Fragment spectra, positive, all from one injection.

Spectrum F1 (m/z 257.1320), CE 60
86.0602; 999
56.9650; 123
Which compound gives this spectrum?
By mass alone: 86.0602 C4H8NO+. Ranked ion formulas (unconfirmed): C12H21N2O2S+ 0.73.

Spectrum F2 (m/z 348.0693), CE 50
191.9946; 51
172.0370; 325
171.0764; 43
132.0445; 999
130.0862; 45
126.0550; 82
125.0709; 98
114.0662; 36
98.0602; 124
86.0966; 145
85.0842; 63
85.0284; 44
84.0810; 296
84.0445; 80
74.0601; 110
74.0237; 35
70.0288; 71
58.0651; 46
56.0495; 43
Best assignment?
C14H15NNaO8+; most likely C14H15NO8 as [M+Na]+. No structure assigned. Likely class: Organooxygen compounds. A better scan would help confirm this.
Peaks: m/z 56.0495 C3H6N+; m/z 58.0651 C3H8N+; m/z 70.0288 C3H4NO+; m/z 74.0601 C3H8NO+; m/z 84.0445 C4H6NO+; m/z 84.0810 C5H10N+; m/z 85.0284 C4H5O2+; m/z 98.0602 C5H8NO+; m/z 126.0550 C6H8NO2+; m/z 130.0862 C6H12NO2+; m/z 132.0445 C8H6NO+; m/z 172.0370 C8H7NNaO2+

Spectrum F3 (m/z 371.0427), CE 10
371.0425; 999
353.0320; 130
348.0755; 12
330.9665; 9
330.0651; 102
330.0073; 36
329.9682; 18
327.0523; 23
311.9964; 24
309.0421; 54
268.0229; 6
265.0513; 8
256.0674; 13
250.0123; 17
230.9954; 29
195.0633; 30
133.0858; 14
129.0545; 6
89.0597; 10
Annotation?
Precursor loses H2O to 353.0320, CO2 to 327.0523. By mass alone: 133.0858 C6H13O3+, 89.0597 C4H9O2+.

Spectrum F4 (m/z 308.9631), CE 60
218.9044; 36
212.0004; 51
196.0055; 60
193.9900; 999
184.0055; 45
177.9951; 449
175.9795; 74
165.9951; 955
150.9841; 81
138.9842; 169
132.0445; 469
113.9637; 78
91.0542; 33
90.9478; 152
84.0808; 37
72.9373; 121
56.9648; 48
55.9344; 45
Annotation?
Reads as iron adduct ion (FeC10H9N2O4S+).

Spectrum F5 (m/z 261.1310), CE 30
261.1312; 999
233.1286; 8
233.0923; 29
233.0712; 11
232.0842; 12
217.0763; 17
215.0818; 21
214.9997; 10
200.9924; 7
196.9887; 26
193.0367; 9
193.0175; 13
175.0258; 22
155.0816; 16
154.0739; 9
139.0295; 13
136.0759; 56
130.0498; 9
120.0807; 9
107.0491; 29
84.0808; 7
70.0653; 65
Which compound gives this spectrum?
By mass alone: 155.0816 C7H11N2O2+, 136.0759 C8H10NO+, 120.0807 C8H10N+, 107.0491 C7H7O+, 84.0808 C5H10N+, 70.0653 C4H8N+. Possible markers: 136.0759 (tyrosine immonium), 70.0653 (proline immonium).

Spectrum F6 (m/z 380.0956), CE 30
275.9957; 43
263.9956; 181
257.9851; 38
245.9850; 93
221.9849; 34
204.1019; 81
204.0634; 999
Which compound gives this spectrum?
Tentative composition C15H19NNaO9+. A better scan would help confirm this.
Structure candidates for C15H19NO9 [M+Na]+, most likely first: COc1cc(NC(C)=O)ccc1OC1OC(C(=O)O)C(O)C(O)C1O, p=0.08; 2-methoxyacetaminophen glucuronide, COc1cc(OC2OC(C(=O)O)C(O)C(O)C2O)ccc1NC(C)=O, p=0.03; CC(=O)Nc1cc(O)c(C)cc1OC1OC(C(=O)O)C(O)C(O)C1O, p=0.03; none of these, p=0.86
Peaks: m/z 204.0634 C9H11NNaO3+; m/z 204.1019 C12H14NO2+

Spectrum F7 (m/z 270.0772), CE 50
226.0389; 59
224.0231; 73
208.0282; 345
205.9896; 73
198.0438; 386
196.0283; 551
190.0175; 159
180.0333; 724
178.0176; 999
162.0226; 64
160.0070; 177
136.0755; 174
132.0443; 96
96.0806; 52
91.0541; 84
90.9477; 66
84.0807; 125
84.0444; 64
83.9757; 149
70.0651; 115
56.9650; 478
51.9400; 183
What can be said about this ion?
Reads as calcium adduct ion (CaC11H18O5+).

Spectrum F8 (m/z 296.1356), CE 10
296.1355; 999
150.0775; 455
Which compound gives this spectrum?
Tentative composition C12H18N5O4+.
Peaks: m/z 150.0775 C6H8N5+; m/z 296.1355 C12H18N5O4+ (precursor)

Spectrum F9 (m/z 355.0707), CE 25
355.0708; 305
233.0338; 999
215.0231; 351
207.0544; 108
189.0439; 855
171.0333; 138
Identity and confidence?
Reads as metal adduct ion.

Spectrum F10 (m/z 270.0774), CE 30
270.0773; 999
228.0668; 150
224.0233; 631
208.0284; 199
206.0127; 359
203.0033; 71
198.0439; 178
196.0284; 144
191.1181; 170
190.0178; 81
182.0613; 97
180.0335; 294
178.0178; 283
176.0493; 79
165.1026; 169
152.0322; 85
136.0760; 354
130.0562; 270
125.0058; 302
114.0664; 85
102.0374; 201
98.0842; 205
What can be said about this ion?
Precursor loses C2H2O to 228.0668. By mass alone: 165.1026 C9H13N2O+, 114.0664 C4H8N3O+.

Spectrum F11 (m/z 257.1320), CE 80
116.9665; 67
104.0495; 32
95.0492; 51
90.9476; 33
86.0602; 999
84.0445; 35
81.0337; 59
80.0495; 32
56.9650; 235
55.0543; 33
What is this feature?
By mass alone: 95.0492 C6H7O+, 86.0602 C4H8NO+, 81.0337 C5H5O+. Ranked ion formulas (unconfirmed): C12H21N2O2S+ 0.31.

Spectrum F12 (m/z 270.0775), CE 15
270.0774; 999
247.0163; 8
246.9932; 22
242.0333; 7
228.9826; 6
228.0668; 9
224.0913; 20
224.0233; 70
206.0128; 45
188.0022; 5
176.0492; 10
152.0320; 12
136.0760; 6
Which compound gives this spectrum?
Precursor loses C2H2O to 228.0668.

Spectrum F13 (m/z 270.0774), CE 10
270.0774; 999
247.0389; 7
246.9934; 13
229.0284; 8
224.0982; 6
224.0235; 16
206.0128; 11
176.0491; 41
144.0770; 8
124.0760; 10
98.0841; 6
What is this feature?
By mass alone: 144.0770 C5H10N3O2+.

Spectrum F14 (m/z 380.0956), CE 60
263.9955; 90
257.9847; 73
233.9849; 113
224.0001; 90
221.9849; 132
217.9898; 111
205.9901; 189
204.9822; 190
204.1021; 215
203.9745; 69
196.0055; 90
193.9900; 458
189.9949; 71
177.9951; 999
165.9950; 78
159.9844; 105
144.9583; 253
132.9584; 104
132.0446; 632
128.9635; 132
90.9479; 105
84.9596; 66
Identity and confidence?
Tentative composition C15H19NNaO9+. A better scan would help confirm this.

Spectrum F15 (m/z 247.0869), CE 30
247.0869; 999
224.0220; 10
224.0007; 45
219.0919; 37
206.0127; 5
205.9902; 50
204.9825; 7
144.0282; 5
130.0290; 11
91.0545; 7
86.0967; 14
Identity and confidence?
Precursor loses CO to 219.0919. By mass alone: 91.0545 C7H7+, 86.0967 C5H12N+. Possible markers: 86.0967 (leucine or isoleucine immonium).

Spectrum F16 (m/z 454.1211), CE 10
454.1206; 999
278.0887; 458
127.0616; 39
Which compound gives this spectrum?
Precursor loses C6H8O6 to 278.0887.

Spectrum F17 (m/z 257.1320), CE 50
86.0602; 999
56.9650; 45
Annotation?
By mass alone: 86.0602 C4H8NO+. Ranked ion formulas (unconfirmed): C12H21N2O2S+ 0.83. If right, neutral C12H20N2O2S, [M+H]+.

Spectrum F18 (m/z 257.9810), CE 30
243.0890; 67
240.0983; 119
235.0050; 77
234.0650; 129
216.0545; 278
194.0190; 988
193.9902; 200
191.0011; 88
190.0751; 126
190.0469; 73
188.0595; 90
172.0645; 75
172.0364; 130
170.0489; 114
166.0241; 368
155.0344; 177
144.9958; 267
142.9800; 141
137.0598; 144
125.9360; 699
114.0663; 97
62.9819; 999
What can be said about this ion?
Unknown.

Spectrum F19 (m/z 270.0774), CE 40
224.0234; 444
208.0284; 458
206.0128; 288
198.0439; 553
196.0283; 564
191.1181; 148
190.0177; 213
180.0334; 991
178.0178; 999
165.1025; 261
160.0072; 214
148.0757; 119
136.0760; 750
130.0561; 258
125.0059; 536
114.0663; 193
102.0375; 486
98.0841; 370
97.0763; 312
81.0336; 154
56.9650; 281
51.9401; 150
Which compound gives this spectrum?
By mass alone: 165.1025 C9H13N2O+, 114.0663 C4H8N3O+, 97.0763 C5H9N2+, 81.0336 C5H5O+.

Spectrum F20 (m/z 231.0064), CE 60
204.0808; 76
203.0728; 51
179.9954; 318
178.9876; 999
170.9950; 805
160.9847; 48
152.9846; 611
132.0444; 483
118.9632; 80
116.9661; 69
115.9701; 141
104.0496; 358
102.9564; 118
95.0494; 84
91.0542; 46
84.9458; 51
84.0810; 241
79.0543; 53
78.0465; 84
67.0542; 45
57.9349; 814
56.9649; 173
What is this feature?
By mass alone: 95.0494 C6H7O+, 79.0543 C6H7+.

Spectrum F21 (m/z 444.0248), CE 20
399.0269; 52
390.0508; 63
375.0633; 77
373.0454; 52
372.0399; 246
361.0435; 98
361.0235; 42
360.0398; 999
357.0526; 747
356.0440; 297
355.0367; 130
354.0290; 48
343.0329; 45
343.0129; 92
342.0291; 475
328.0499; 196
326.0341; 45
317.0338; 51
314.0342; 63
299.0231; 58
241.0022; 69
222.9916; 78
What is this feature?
Reads as metal adduct ion.

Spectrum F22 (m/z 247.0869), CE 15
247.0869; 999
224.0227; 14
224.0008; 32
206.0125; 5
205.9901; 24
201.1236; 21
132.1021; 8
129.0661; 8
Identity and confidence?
By mass alone: 132.1021 C6H14NO2+, 129.0661 C5H9N2O2+.

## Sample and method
Study organism: Homo sapiens
Data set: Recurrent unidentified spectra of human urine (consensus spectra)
